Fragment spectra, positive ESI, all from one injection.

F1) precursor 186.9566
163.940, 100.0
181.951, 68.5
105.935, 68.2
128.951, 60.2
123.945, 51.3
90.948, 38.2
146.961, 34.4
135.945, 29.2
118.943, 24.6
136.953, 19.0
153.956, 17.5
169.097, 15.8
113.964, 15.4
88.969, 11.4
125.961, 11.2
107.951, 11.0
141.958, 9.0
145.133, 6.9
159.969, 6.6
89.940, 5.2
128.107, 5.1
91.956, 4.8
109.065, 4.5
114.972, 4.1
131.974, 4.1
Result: Reads as inorganic or metal-containing ion. tR 67 s.

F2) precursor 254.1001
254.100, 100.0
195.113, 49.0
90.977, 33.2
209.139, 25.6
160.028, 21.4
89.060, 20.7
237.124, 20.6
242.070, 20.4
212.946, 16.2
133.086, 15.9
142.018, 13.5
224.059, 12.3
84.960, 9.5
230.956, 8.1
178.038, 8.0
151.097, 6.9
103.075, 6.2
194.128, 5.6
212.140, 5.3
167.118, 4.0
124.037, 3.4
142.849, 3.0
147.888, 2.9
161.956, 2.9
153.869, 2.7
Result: Ion formula C10H17NNaO5+; adduct and structure open. Another ion of the same compound would help confirm this. Some main peaks are unassigned, so the spectrum may be mixed. tR 69 s.

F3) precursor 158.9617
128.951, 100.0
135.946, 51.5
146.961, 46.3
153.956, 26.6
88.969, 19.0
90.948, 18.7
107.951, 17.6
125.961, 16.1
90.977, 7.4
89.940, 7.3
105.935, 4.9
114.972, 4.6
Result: Reads as inorganic or metal-containing ion. tR 74 s.

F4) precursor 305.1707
113.060, 100.0 C6H9O2+ (loss of C7H16N2O4)
175.108, 70.2 C7H15N2O3+ (loss of C6H10O3)
132.066, 51.8 C5H10NO3+ (loss of C8H15NO3)
86.060, 44.0 C4H8NO+
114.055, 35.6 C5H8NO2+ (loss of C8H17NO4)
305.167, 16.8
244.119, 16.4 C11H18NO5+ (loss of C2H7NO)
85.065, 12.8 C5H9O+
193.118, 12.3 C7H17N2O4+ (loss of C6H8O2)
95.049, 9.1 C6H7O+
90.977, 8.5
98.975, 6.1
205.075, 5.9
253.882, 5.2
217.074, 4.9
Result: Best ion formula, uncertain: C13H25N2O6+. tR 91 s.
Structure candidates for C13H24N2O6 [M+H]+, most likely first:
- 19% CC(=CC(=O)N(O)CCCC(C(=O)O)[N+](C)(C)[O-])CCO (in silico)
- 81% not listed

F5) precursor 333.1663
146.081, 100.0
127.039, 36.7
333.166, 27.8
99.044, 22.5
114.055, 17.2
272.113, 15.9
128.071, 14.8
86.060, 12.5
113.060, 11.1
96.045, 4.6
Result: By mass alone: 146.081 C6H12NO3+, 128.071 C6H10NO2+, 127.039 C6H7O3+, 114.055 C5H8NO2+, 113.060 C6H9O2+, 99.044 C5H7O2+, 86.060 C4H8NO+. tR 91 s.

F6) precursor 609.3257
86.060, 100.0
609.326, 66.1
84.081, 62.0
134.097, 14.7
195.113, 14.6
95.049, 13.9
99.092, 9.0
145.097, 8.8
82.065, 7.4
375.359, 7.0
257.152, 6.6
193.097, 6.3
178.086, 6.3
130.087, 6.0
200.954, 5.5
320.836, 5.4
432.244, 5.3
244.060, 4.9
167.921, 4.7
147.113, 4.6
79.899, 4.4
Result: By mass alone: 145.097 C6H13N2O2+, 134.097 C9H12N+, 99.092 C5H11N2+, 95.049 C6H7O+, 86.060 C4H8NO+, 84.081 C5H10N+, 82.065 C5H8N+. Commonly read as 84.081 (lysine or pipecolate immonium), though other structures fit. Formula candidates: C28H45N6O9+ 0.17. tR 94 s.

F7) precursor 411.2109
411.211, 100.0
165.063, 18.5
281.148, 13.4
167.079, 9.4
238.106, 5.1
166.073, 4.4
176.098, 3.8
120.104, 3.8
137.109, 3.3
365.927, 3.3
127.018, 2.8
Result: No confident match or formula. tR 94 s.

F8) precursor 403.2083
113.060, 100.0 C6H9O2+
403.208, 31.5 C18H31N2O8+ precursor
291.155, 21.4 C12H23N2O6+ (loss of C6H8O2)
128.071, 21.4 C6H10NO2+
85.065, 20.5 C5H9O+
86.060, 14.1 C4H8NO+
258.134, 13.7 C12H20NO5+ (loss of C6H11NO3)
146.081, 13.1 C6H12NO3+
95.049, 12.5 C6H7O+
273.145, 11.2 C12H21N2O5+ (loss of C6H10O3)
198.113, 10.9 C10H16NO3+
256.118, 10.8 C12H18NO5+ (loss of C6H13NO3)
143.082, 8.4 C6H11N2O2+
241.119, 8.4 C11H17N2O4+ (loss of C7H14O4)
114.055, 5.4 C5H8NO2+
85.076, 4.2 C4H9N2+
145.097, 4.1 C6H13N2O2+
Result: Best ion formula, uncertain: C18H31N2O8+. tR 95 s.

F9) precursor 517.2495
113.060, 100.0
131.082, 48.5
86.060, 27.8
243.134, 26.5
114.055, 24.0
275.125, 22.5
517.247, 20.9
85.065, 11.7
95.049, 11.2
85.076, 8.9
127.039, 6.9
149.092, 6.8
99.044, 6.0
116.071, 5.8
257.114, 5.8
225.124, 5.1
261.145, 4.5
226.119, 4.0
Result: By mass alone: 149.092 C5H13N2O3+, 131.082 C5H11N2O2+, 127.039 C6H7O3+, 116.071 C5H10NO2+, 114.055 C5H8NO2+, 113.060 C6H9O2+, 99.044 C5H7O2+, 95.049 C6H7O+, 86.060 C4H8NO+, 85.076 C4H9N2+, 85.065 C5H9O+. Formula candidates: C22H37N4O10+ 0.10. tR 95 s.

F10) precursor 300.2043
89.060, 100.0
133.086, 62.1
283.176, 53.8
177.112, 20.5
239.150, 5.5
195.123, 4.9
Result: By mass alone: 89.060 C4H9O2+. Commonly read as 89.060 (polyethylene glycol unit), though other structures fit. tR 98 s.

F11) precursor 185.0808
84.960, 100.0
125.060, 70.7 C7H9O2+ (loss of C2H4O2)
125.023, 58.2 C6H5O3+ (loss of C3H8O)
185.081, 47.9 C9H13O4+ precursor
167.070, 44.5 C9H11O3+ (loss of H2O)
139.075, 41.3 C8H11O2+ (loss of CH2O2)
111.081, 30.9 C7H11O+ (loss of C2H2O3)
111.044, 24.0 C6H7O2+ (loss of C3H6O2)
141.055, 20.4 C7H9O3+ (loss of C2H4O)
83.013, 19.5 C4H3O2+ (loss of C5H10O2)
143.997, 17.2
102.970, 11.9
125.986, 11.5
97.065, 10.8 C6H9O+ (loss of C3H4O3)
113.060, 8.3 C6H9O2+ (loss of C3H4O2)
162.007, 8.1
93.070, 6.7 C7H9+ (loss of C2H4O4)
Result: Best ion formula, uncertain: C9H13O4+. tR 98 s.

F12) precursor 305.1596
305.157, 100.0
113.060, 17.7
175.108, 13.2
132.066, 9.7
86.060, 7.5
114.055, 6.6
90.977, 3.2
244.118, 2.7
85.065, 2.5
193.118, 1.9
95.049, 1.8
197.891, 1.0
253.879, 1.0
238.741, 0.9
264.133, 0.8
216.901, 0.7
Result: By mass alone: 132.066 C5H10NO3+, 114.055 C5H8NO2+, 113.060 C6H9O2+, 95.049 C6H7O+, 86.060 C4H8NO+, 85.065 C5H9O+. tR 99 s.

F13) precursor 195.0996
195.100, 100.0 C9H16NaO3+ precursor
137.058, 31.4 C6H10NaO2+ (loss of C3H6O)
136.048, 20.5
135.044, 10.6
177.092, 7.8
89.060, 6.9 C4H9O2+ (loss of C5H7NaO)
83.049, 4.9 C5H7O+ (loss of C4H9NaO2)
135.081, 3.3 C9H11O+ (loss of H5NaO2)
149.097, 2.9
171.066, 2.5
131.086, 1.9
133.086, 1.8 C6H13O3+ (loss of C3H3Na)
176.973, 1.5
84.960, 1.4
95.050, 1.4 C6H7O+ (loss of C3H9NaO2)
128.952, 1.4
124.126, 1.3
99.947, 1.3
120.955, 1.3
Result: Best ion formula, uncertain: C9H16NaO3+. tR 100 s.

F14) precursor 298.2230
89.060, 100.0 C4H9O2+
253.165, 84.1 C11H25O6+ (loss of C2H7N)
133.086, 62.1 C6H13O3+ (loss of C7H19NO3)
177.113, 20.1
195.123, 16.4 C8H19O5+ (loss of C5H13NO)
147.102, 11.7 C7H15O3+ (loss of C6H17NO3)
151.097, 10.3 C6H15O4+ (loss of C7H17NO2)
87.045, 6.0 C4H7O2+
103.075, 5.1 C5H11O2+ (loss of C8H21NO4)
191.129, 5.1
116.071, 4.9
232.929, 4.3
Result: Best ion formula, uncertain: C13H32NO6+. tR 102 s.

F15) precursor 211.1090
193.097, 100.0 C10H13N2O2+ (loss of H2O)
151.087, 56.5 C8H11N2O+ (loss of C2H4O2)
211.109, 31.8 C10H15N2O3+ precursor
123.092, 14.6 C7H11N2+ (loss of C3H4O3)
165.103, 5.4 C9H13N2O+ (loss of CH2O2)
Result: Likely formula C10H14N2O3 ([M+H]+, ion C10H15N2O3+). tR 103 s.
Structure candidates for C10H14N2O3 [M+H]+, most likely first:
- 9% 3-[2-(oxolan-2-yl)-1H-imidazol-5-yl]propanoic acid, O=C(O)CCc1cnc(C2CCCO2)[nH]1
- 3% CC(=O)CCn1cnc(CCC(=O)O)c1 (in silico)
- 88% not listed

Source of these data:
Organism: Eutypa lata
MS platform: Q Exactive
Preparation in this study: Fungal culture extracts analysed by LC-MS on a Q Exactive.
Run details: extract: culture extract
Study: Fungal siderophores with iron-addition
Keywords: wine, fungus, siderophore, iron
